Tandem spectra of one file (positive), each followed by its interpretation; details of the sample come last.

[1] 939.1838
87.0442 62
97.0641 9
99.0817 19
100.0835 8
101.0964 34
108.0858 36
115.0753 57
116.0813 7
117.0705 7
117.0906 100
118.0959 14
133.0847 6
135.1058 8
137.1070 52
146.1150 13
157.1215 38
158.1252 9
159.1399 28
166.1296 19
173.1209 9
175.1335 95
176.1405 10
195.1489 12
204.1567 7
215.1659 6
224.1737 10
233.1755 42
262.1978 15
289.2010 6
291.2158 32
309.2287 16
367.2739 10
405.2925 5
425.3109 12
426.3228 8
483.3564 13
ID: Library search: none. No formula scored well. By mass alone: 117.0705 C9H9+, 99.0817 C6H11O+, 87.0442 C4H7O2+. tR 590 s.

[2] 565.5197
79.0547 5 C6H7+
81.0706 16 C6H9+
83.0845 18
85.1026 8 C6H13+
95.0853 16 C7H11+
97.1011 16 C7H13+
107.0837 5
109.1003 7
111.0794 7
115.0778 5
121.1022 6 C9H13+
123.1174 8 C9H15+
125.0945 5
135.1175 16 C10H15+
137.1320 8
139.1120 10 C9H15O+
143.1071 9 C8H15O2+
149.1321 10
151.1498 5 C11H19+
157.1244 5
167.1443 9 C11H19O+
181.1587 10
185.1535 11
199.1682 7
209.1915 6 C14H25O+
227.2012 6 C14H27O2+
247.2448 39
248.2514 8
265.2533 100 C18H33O+
266.2555 21
282.2785 9
283.2631 25
299.3085 8
310.3099 14
529.5030 14 C36H65O2+ (2 H2O lost)
530.4976 7
ID: Composition C36H69O4+; not identified further. Class: Fatty Acyls. This scan alone may not settle the call. tR 584 s.

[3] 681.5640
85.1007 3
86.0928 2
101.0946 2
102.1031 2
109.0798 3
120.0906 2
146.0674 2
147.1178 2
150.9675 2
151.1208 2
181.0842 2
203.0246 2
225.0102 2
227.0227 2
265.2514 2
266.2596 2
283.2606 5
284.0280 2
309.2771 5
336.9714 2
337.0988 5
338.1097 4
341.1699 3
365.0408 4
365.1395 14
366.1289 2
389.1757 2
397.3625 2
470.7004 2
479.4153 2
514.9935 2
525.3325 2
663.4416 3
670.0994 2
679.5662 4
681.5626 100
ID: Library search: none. No formula scored well. By mass alone: 147.1178 C11H15+, 102.1031 C4H12N3+. tR 574 s.

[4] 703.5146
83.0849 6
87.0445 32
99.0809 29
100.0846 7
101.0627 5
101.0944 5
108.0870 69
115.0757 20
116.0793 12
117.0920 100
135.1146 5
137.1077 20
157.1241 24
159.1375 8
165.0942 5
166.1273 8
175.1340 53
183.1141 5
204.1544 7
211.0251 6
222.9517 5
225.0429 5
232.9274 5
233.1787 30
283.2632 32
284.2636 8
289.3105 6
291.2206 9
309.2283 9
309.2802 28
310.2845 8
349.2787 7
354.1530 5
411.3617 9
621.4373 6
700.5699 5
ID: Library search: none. No formula scored well. By mass alone: 137.1077 C8H13N2+, 117.0920 C6H13O2+, 87.0445 C4H7O2+. tR 578 s.

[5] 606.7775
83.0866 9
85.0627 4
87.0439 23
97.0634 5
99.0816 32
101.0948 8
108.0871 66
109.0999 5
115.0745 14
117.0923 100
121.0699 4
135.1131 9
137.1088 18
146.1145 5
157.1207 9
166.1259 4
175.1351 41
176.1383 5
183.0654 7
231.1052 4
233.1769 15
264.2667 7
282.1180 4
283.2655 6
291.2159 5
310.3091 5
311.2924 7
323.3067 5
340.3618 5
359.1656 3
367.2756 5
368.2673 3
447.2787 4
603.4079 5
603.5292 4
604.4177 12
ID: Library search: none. No formula scored well. By mass alone: 137.1088 C8H13N2+, 135.1131 C5H15N2O2+, 117.0923 C6H13O2+, 99.0816 C6H11O+, 87.0439 C4H7O2+, 83.0866 C6H11+. tR 574 s.

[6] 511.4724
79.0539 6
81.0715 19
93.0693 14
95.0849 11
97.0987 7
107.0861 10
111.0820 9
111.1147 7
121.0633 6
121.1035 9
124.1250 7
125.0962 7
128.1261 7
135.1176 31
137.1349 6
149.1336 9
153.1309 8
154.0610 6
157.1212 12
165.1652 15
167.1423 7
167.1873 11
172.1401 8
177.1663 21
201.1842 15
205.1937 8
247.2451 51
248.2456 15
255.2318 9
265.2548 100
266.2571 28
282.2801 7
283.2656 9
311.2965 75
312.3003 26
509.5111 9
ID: Tentative composition C32H63O4+. This scan alone may not settle the call. tR 585 s.

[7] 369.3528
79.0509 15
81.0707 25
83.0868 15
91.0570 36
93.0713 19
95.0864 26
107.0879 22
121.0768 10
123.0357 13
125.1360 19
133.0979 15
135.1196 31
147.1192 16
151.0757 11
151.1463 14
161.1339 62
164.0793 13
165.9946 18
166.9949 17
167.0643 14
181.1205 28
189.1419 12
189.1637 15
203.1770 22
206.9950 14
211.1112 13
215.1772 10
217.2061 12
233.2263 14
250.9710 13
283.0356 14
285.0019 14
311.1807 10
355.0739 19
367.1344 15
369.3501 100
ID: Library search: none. No formula scored well. By mass alone: 161.1339 C12H17+, 133.0979 C5H13N2O2+, 121.0768 C7H9N2+, 95.0864 C7H11+, 83.0868 C6H11+, 81.0707 C6H9+. tR 590 s.

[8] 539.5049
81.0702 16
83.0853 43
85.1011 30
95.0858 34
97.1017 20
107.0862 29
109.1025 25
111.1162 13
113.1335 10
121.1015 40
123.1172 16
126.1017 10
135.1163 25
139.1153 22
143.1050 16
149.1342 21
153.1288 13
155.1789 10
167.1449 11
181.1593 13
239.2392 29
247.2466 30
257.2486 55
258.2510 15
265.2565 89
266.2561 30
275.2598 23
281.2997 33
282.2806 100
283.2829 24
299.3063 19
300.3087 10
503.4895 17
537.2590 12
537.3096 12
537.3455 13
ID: Composition C34H67O4+; not identified further. tR 582 s.

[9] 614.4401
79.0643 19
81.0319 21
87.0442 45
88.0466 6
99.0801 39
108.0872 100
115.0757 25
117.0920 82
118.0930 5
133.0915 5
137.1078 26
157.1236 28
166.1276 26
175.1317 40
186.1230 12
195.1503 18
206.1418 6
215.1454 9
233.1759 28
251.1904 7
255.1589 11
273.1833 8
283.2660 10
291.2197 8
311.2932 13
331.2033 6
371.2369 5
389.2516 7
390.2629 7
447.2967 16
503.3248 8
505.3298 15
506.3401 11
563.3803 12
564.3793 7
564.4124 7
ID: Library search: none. No formula scored well. By mass alone: 157.1236 C9H17O2+, 137.1078 C8H13N2+, 117.0920 C6H13O2+, 87.0442 C4H7O2+. tR 576 s.

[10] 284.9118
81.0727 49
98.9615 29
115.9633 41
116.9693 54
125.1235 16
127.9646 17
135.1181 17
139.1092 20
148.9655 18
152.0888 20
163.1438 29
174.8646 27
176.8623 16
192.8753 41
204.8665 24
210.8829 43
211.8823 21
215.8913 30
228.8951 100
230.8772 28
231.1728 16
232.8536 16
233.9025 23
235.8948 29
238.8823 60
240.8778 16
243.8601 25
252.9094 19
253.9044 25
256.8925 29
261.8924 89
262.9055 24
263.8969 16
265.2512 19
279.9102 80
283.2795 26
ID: Likely inorganic or metal-containing ion. tR 586 s.

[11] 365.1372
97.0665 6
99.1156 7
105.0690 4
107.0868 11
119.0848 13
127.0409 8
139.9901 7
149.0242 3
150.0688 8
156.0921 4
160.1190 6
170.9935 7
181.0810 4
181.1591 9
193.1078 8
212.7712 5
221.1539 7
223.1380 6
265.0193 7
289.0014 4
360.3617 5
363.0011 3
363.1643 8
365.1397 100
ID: Tentative composition C20H22NaO5+. This scan alone may not settle the call. tR 582 s.

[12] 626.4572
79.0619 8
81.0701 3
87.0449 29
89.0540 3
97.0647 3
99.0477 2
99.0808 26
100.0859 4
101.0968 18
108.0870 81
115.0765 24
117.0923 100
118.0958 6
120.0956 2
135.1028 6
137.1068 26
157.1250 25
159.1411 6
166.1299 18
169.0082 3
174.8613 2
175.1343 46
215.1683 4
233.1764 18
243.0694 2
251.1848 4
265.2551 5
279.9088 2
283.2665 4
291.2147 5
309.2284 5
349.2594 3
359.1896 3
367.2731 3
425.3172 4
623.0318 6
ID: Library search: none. No formula scored well. By mass alone: 135.1028 C6H15O3+, 117.0923 C6H13O2+, 115.0765 C6H11O2+, 101.0968 C6H13O+, 87.0449 C4H7O2+. tR 592 s.

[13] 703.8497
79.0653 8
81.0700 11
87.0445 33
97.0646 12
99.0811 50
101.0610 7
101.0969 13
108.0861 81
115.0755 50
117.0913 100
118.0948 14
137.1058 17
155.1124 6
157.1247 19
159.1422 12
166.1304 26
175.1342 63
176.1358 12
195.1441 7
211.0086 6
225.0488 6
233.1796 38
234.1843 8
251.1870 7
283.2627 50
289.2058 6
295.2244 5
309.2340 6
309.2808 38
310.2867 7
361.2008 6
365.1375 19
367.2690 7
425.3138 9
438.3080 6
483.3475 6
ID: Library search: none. No formula scored well. By mass alone: 101.0969 C6H13O+, 101.0610 C5H9O2+, 99.0811 C6H11O+, 87.0445 C4H7O2+, 81.0700 C6H9+. tR 579 s.

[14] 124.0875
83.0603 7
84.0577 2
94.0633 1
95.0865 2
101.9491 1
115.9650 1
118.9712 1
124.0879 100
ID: Composition C6H10N3+; not identified further. tR 589 s.

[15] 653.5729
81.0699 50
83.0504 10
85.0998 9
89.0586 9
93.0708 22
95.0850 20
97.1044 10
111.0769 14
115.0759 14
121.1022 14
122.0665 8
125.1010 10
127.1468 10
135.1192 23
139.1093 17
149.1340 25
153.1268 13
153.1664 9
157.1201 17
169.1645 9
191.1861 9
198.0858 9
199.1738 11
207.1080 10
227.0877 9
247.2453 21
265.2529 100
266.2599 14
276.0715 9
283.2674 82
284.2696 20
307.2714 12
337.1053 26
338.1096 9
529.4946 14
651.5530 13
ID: Tentative composition C40H77O6+. tR 578 s.

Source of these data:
Source: Homo sapiens
MS platform: maXis
Preparation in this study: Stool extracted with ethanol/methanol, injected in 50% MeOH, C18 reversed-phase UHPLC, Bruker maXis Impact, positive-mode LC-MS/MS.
Extract: ethanol extraction
Recent antibiotic use: <1 week
Material: stool
Title: CMI - UVA Fecal Metabolomics 10.11.2018
